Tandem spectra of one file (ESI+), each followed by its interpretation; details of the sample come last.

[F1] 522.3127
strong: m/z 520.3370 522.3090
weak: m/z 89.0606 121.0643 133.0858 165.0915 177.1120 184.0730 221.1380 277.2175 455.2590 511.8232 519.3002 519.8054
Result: Low-mass fragments fit 165.0915 C10H13O2+, 133.0858 C6H13O3+. Possible markers: 133.0858 (polyethylene glycol unit). RT 349 s.

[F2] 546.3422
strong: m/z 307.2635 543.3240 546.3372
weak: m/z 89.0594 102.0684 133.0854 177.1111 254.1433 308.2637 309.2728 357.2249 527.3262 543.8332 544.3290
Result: Low-mass fragments fit 89.0594 C4H9O2+. RT 354 s.

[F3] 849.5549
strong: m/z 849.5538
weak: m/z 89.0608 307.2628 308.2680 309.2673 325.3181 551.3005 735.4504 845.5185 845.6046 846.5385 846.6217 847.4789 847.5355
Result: No annotation. RT 355 s.

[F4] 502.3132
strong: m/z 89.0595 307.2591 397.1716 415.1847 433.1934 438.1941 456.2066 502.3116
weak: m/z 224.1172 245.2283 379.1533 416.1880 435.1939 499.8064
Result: Tentative composition C27H45NNaO6+. This scan alone may not settle the call. RT 355 s.

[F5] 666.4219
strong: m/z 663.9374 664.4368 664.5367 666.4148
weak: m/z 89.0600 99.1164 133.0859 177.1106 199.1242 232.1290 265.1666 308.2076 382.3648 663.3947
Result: Low-mass fragments fit 133.0859 C6H13O3+, 99.1164 C7H15+, 89.0600 C4H9O2+. RT 358 s.

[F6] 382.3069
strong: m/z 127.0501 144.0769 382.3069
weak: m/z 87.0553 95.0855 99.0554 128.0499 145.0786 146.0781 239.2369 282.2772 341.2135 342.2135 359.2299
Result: Tentative composition C21H40N3O3+. This scan alone may not settle the call. Confidence 0.81. RT 358 s.
Assigned peaks: 382.3069 C21H40N3O3+ (precursor); 144.0769 C5H10N3O2+; 127.0501 C5H7N2O2+

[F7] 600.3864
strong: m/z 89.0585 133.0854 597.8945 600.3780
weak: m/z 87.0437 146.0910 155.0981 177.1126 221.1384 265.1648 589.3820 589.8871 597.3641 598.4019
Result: Low-mass fragments fit 87.0437 C4H7O2+. RT 359 s.

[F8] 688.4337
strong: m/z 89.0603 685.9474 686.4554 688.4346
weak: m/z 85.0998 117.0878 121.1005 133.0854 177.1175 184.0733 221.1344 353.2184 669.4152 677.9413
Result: Low-mass fragments fit 121.1005 C9H13+, 89.0603 C4H9O2+. Possible markers: 89.0603 (polyethylene glycol unit). RT 359 s.

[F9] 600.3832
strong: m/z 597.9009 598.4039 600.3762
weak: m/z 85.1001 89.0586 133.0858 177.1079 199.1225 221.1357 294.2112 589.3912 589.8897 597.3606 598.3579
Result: Low-mass fragments fit 133.0858 C6H13O3+. Possible markers: 133.0858 (polyethylene glycol unit). RT 359 s.

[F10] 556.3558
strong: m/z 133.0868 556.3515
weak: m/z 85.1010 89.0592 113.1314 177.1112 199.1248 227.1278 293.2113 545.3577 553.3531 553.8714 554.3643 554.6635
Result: Low-mass fragments fit 89.0592 C4H9O2+, 85.1010 C6H13+. Possible markers: 89.0592 (polyethylene glycol unit). RT 360 s.

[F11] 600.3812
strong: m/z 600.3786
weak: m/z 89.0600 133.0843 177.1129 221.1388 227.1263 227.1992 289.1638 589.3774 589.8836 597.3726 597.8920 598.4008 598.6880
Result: Low-mass fragments fit 89.0600 C4H9O2+. Possible markers: 89.0600 (polyethylene glycol unit). RT 360 s.

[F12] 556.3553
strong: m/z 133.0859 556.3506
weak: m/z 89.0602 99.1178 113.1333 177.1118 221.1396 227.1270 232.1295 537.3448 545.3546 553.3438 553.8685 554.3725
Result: Low-mass fragments fit 133.0859 C6H13O3+, 89.0602 C4H9O2+. Possible markers: 133.0859 (polyethylene glycol unit), 89.0602 (polyethylene glycol unit). RT 360 s.

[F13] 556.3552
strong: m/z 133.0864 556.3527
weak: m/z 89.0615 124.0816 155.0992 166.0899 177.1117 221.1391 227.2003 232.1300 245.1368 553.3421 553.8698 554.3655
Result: Low-mass fragments fit 133.0864 C6H13O3+. Possible markers: 133.0864 (polyethylene glycol unit). RT 361 s.

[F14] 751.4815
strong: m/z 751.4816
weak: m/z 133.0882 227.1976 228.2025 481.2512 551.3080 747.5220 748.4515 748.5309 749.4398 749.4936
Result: Tentative composition C36H72NaO14+. This scan alone may not settle the call. RT 366 s.

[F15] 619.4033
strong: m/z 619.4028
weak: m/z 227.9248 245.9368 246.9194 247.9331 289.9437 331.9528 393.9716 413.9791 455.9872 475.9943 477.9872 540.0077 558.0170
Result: Tentative composition C30H60NaO11+. This scan alone may not settle the call. RT 366 s.

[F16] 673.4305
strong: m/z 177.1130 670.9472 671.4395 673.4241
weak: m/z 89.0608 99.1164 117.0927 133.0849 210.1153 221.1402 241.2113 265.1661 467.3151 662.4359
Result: Low-mass fragments fit 99.1164 C7H15+. RT 370 s.

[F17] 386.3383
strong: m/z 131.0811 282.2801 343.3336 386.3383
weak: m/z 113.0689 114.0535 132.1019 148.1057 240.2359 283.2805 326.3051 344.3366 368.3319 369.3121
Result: Precursor loses NH3 to 369.3121. Low-mass fragments fit 131.0811 C5H11N2O2+. RT 371 s.

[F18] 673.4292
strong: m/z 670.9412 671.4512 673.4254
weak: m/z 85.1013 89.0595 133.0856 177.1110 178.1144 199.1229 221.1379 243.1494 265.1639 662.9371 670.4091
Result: Low-mass fragments fit 133.0856 C6H13O3+, 89.0595 C4H9O2+, 85.1013 C6H13+. Possible markers: 133.0856 (polyethylene glycol unit), 89.0595 (polyethylene glycol unit). RT 371 s.

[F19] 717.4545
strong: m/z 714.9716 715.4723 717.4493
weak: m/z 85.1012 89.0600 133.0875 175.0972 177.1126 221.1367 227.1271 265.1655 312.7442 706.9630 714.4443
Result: Low-mass fragments fit 89.0600 C4H9O2+, 85.1012 C6H13+. RT 371 s.

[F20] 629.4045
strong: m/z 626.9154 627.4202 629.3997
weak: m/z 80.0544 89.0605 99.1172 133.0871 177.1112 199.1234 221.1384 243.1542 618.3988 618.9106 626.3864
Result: Low-mass fragments fit 99.1172 C7H15+. RT 372 s.

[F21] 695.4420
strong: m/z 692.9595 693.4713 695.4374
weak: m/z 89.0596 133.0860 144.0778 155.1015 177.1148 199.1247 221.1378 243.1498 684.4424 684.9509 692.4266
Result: Low-mass fragments fit 133.0860 C6H13O3+, 89.0596 C4H9O2+. Possible markers: 133.0860 (polyethylene glycol unit), 89.0596 (polyethylene glycol unit). RT 372 s.

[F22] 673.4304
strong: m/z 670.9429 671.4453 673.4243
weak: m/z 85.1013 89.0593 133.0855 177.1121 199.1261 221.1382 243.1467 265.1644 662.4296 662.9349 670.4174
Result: Low-mass fragments fit 133.0855 C6H13O3+, 89.0593 C4H9O2+, 85.1013 C6H13+. Possible markers: 133.0855 (polyethylene glycol unit), 89.0593 (polyethylene glycol unit). RT 372 s.

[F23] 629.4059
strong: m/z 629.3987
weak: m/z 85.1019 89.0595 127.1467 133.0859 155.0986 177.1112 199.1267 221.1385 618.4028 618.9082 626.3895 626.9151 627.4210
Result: Low-mass fragments fit 133.0859 C6H13O3+, 89.0595 C4H9O2+. Possible markers: 133.0859 (polyethylene glycol unit), 89.0595 (polyethylene glycol unit). RT 372 s.

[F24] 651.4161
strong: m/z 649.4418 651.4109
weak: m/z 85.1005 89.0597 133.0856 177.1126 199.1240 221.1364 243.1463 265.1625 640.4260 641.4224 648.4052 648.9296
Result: Low-mass fragments fit 133.0856 C6H13O3+, 89.0597 C4H9O2+, 85.1005 C6H13+. Possible markers: 133.0856 (polyethylene glycol unit), 89.0597 (polyethylene glycol unit). RT 374 s.

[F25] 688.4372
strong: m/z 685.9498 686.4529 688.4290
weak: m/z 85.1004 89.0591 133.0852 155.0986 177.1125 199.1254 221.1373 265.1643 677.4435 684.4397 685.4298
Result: Low-mass fragments fit 89.0591 C4H9O2+, 85.1004 C6H13+. Possible markers: 89.0591 (polyethylene glycol unit). RT 374 s.

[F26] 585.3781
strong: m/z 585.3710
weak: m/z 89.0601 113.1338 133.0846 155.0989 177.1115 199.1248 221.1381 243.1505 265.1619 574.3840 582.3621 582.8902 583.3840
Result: Low-mass fragments fit 89.0601 C4H9O2+. Possible markers: 89.0601 (polyethylene glycol unit). RT 374 s.

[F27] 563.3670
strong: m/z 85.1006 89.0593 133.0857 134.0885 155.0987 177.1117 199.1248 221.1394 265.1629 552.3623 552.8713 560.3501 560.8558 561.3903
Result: Low-mass fragments fit 133.0857 C6H13O3+, 89.0593 C4H9O2+, 85.1006 C6H13+. Possible markers: 133.0857 (polyethylene glycol unit), 89.0593 (polyethylene glycol unit). RT 376 s.

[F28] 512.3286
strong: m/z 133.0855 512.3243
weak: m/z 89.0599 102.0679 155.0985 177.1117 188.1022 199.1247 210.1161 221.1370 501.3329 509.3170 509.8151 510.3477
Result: Low-mass fragments fit 133.0855 C6H13O3+, 89.0599 C4H9O2+. Possible markers: 133.0855 (polyethylene glycol unit), 89.0599 (polyethylene glycol unit). RT 379 s.

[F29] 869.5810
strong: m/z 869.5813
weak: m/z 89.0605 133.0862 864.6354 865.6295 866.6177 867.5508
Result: Tentative composition C42H86NaO16+. Another ion of the same compound would help confirm this. RT 381 s.
